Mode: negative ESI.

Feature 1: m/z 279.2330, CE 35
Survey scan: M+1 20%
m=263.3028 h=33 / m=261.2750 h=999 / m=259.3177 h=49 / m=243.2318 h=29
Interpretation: Ion formula probably C18H31O2-. This scan alone may not settle the call. Much of the strong signal is not assigned to this ion. RT = 4782 s

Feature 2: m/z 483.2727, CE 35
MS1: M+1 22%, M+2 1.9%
m=255.2338 h=999 "C16H31O2-" / m=227.0239 h=72 / m=152.9802 h=90
Interpretation: Probably LPG 16:0, C22H45O9P, as [M-H]-. Confidence 0.72. RT = 4782 s

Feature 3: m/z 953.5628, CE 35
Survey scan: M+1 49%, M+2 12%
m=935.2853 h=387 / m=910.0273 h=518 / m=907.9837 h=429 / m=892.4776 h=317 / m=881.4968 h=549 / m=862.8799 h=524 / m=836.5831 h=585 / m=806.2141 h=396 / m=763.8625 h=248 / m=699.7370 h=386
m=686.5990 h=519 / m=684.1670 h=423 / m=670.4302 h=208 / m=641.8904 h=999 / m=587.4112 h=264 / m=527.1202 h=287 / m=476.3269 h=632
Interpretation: Ion formula probably C46H87N2O14P2-. Another ion of the same compound would help confirm this. Much of the strong signal is not assigned to this ion. RT = 4783 s

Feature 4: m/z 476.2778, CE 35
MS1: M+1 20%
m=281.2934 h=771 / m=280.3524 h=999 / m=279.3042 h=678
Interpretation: Ion formula probably C23H43NO7P-. RT = 4783 s

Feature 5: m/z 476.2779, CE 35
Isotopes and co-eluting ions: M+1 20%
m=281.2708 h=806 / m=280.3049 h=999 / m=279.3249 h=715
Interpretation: Ion formula probably C23H43NO7P-. This scan alone may not settle the call. RT = 4785 s

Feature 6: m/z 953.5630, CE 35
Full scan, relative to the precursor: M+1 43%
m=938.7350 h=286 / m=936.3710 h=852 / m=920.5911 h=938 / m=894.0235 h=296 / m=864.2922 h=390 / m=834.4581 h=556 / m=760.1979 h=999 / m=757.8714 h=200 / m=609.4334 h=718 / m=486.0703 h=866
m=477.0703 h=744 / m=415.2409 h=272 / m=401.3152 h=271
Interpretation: Ion formula probably C46H87N2O14P2-. Another ion of the same compound would help confirm this. Much of the strong signal is not assigned to this ion. RT = 4785 s

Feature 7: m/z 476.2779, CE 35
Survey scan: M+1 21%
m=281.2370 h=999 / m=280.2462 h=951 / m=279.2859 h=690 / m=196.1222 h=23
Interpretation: Ion formula probably C23H43NO7P-. This scan alone may not settle the call. RT = 4787 s

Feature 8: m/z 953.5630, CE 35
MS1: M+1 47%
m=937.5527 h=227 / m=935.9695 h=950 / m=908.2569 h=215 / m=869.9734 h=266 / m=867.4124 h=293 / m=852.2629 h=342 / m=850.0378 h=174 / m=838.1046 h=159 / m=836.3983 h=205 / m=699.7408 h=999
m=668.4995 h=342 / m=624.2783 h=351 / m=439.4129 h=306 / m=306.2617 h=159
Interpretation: Ion formula probably C46H87N2O14P2-. Another ion of the same compound would help confirm this. Much of the strong signal is not assigned to this ion. RT = 4787 s

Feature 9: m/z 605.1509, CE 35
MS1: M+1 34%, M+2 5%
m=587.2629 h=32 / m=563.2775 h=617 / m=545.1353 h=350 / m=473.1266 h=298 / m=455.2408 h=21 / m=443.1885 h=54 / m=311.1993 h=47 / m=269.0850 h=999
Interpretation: Composition C28H29O15-; not identified further. This scan alone may not settle the call. Much of the strong signal is not assigned to this ion. RT = 4788 s

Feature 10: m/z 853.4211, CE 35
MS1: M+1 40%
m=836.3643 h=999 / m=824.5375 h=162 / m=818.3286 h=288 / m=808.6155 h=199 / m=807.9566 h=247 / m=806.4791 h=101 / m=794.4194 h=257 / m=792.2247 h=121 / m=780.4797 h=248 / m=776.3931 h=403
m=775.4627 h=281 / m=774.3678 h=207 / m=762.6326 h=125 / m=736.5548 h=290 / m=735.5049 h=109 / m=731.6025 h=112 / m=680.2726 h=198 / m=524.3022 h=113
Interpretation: Ion formula probably C43H65O17-. This scan alone may not settle the call. Much of the strong signal is not assigned to this ion. RT = 4788 s

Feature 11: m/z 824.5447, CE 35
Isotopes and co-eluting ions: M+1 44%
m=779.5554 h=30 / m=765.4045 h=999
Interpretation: Ion formula probably C45H79NO10P-. Much of the strong signal is not assigned to this ion. RT = 4789 s

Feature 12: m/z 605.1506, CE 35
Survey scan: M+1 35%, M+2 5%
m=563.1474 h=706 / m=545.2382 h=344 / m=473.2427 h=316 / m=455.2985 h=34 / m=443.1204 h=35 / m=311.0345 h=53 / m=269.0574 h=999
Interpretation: Composition C28H29O15-; not identified further. This scan alone may not settle the call. Much of the strong signal is not assigned to this ion. RT = 4790 s

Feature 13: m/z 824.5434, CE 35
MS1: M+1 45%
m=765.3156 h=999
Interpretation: Ion formula probably C45H79NO10P-. Much of the strong signal is not assigned to this ion. RT = 4791 s

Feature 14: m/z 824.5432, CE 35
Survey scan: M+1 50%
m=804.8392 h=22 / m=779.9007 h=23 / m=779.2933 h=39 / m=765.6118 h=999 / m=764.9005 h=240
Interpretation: Ion formula probably C45H79NO10P-. This scan alone may not settle the call. Much of the strong signal is not assigned to this ion. RT = 4796 s

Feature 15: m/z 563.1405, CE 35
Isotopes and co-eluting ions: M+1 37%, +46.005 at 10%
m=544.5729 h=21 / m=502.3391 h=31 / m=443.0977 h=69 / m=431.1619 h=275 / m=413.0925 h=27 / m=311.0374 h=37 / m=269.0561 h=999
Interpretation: Composition C26H27O14-; not identified further. This scan alone may not settle the call. Much of the strong signal is not assigned to this ion. RT = 4799 s

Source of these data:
Listed for the study as a whole: Petroselinum crispum, blank sample
Mass spectrometer: LTQ-FT (Thermo Fisher Scientific)
This injection: organism: Petroselinum crispum; cultivar: Paramount; tissue: shoot; treatment: greenhouse grown
Title: LC-MS analysis of parsley
